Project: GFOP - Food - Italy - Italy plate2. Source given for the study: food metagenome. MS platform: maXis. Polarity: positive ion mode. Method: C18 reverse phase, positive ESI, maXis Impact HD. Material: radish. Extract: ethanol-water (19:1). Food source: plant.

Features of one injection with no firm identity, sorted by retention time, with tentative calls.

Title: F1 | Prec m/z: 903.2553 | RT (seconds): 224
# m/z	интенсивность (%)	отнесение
271.0592	100.00	C15H11O5+
272.0633	16.86
433.1133	15.53	C21H21O10+
741.2032	10.77	C36H37O17+
742.2092	5.28
903.2549	6.18	C42H47O22+ precursor
END
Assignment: Likely formula C42H47O22 ([M]+, ion C42H47O22+). Likely class: Flavonoids.
Candidates, with the chance of each: 0.05 O=C(C=Cc1ccc(O)cc1)OCC1OC(Oc2cc3c(OC4OC(CO)C(O)C(O)C4O)cc(=O)cc-3oc2-c2ccc(O)cc2)C(OC2OC(CO)C(O)C(O)C2O)C(O)C1O as [M+H]+; 0.05 O=C(C=Cc1ccc(O)cc1)OCC1OC(OC2C(Oc3cc4c(OC5OC(CO)C(O)C(O)C5O)cc(O)cc4[o+]c3-c3ccc(O)cc3)OC(CO)C(O)C2O)C(O)C(O)C1O as [M]+; 0.90 something else

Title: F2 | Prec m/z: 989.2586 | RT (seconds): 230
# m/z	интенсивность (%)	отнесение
271.0594	100.00	C15H11O5+
272.0628	16.44
519.1137	57.52
520.1165	15.41
741.2029	13.10	C36H37O17+
742.2048	4.71
989.2573	25.15	C45H49O25+ precursor
END
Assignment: Composition C45H49O25+; not identified further. Likely class: Flavonoids.
Candidates, with the chance of each: 0.29 O=C(O)CC(=O)OCC1OC(Oc2cc(=O)cc3oc(-c4ccc(O)cc4)c(OC4OC(COC(=O)C=Cc5ccc(O)cc5)C(O)C(O)C4OC4OC(CO)C(O)C(O)C4O)cc2-3)C(O)C(O)C1O as [M+H]+; 0.05 COc1cc(C=CC(=O)OCC2OC(Oc3cc4c(OC5OC(COC(=O)CC(=O)O)C(O)C(O)C5O)cc(=O)cc-4oc3-c3ccc(O)cc3)C(OC3OCC(O)C(O)C3O)C(O)C2O)ccc1O as [M+H]+; 0.04 O=C(O)CC(=O)OCC1OC(Oc2cc(O)cc3[o+]c(-c4ccc(O)cc4)c(OC4OC(CO)C(O)C(O)C4OC4OC(COC(=O)C=Cc5ccc(O)cc5)C(O)C(O)C4O)cc23)C(O)C(O)C1O as [M]+ (in silico); 0.62 something else

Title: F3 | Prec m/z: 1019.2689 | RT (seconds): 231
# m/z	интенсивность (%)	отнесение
271.0592	100.00	C15H11O5+
272.0634	16.55
519.1133	63.04
520.1168	16.59
771.2139	11.80
772.2174	4.81
1019.2679	24.66	C46H51O26+ precursor
END
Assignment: Composition C46H51O26+; not identified further. Likely class: Flavonoids.
Candidates for C46H50O26 [M+H]+, with the chance of each: 0.30 COc1cc(C=CC(=O)OCC2OC(Oc3cc4c(OC5OC(COC(=O)CC(=O)O)C(O)C(O)C5O)cc(=O)cc-4oc3-c3ccc(O)cc3)C(OC3OC(CO)C(O)C(O)C3O)C(O)C2O)ccc1O; 0.20 COc1cc(C=CC(=O)OCC2OC(OC3C(Oc4cc5c(OC6OC(COC(=O)CC(=O)O)C(O)C(O)C6O)cc(=O)cc-5oc4-c4ccc(O)cc4)OC(CO)C(O)C3O)C(O)C(O)C2O)ccc1O; 0.50 something else

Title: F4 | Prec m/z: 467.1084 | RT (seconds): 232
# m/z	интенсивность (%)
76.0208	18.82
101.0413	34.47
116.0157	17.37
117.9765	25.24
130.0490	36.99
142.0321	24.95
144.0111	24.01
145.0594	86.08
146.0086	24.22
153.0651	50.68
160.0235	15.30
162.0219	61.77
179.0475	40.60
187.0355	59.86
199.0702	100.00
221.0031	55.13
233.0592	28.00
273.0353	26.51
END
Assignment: No confident formula. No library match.

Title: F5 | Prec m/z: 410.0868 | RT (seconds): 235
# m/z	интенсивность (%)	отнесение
84.0440	49.78	C4H6NO+
101.0405	50.98
112.0207	37.45	C5H6NS+
117.9768	22.52	C2NO5+
122.0262	38.50	C3H8NO2S+
130.0488	100.00	C5H8NO3+
142.0315	36.94	C6H8NOS+
146.0084	36.23
154.0490	25.34	C7H8NO3+
160.0240	26.95
163.9821	50.98
171.0756	89.60	C7H11N2O3+
188.0362	31.20
200.0552	25.85
216.0138	77.25	C8H10NO2S2+
217.0807	58.35
233.0430	19.95
234.0430	18.95
END
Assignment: Tentative composition C14H24N3O5S3+.

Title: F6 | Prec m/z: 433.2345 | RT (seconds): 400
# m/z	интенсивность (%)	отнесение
81.0697	8.90	C6H9+
93.0705	11.96	C7H9+
95.0846	18.92	C7H11+
98.9833	29.91	H4O4P+
107.0850	16.78	C8H11+
109.1007	16.71	C8H13+
121.1013	16.50	C9H13+
123.1136	10.27
133.1008	12.96	C10H13+
135.1155	19.69
149.1334	10.39	C11H17+
155.0090	10.14
173.0205	15.58	C3H10O6P+
173.1323	8.33	C13H17+
243.2091	10.39	C18H27+
261.2201	31.25	C18H29O+
335.2587	100.00	C21H35O3+ loss of H3PO4
336.2635	16.06
END
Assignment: Likely formula C21H37O7P ([M+H]+, ion C21H38O7P+). Likely class: Glycerophospholipids.

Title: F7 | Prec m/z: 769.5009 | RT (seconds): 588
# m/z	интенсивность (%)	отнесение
184.0729	4.80
195.0016	100.00	C3H9NaO6P+
575.5046	15.64
576.5068	7.70
597.4871	7.21
629.5475	6.37	C39H74NaO4+
769.5004	19.87	C40H75NaO10P+ precursor
END
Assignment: Likely formula C40H75O10P ([M+Na]+, ion C40H75NaO10P+).

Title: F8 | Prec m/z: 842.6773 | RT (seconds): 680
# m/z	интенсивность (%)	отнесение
262.2514	15.86	C18H32N+
263.2406	6.80
280.2632	33.35	C18H34NO+
281.2678	5.63
298.2730	21.84	C18H36NO2+
316.2841	8.36	C18H38NO3+
424.3790	8.18	C26H50NO3+
626.5936	5.49
644.5984	18.13	C42H78NO3+
645.5985	6.83
662.6075	100.00	C42H80NO4+
663.6133	40.06
664.6080	8.75
680.6193	48.07	C42H82NO5+
681.6231	35.57
682.6282	6.59
839.6366	12.92
840.6456	5.45
END
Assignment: Tentatively the lipid HexCer 42:2;O4 (C48H91NO10, [M+H]+).
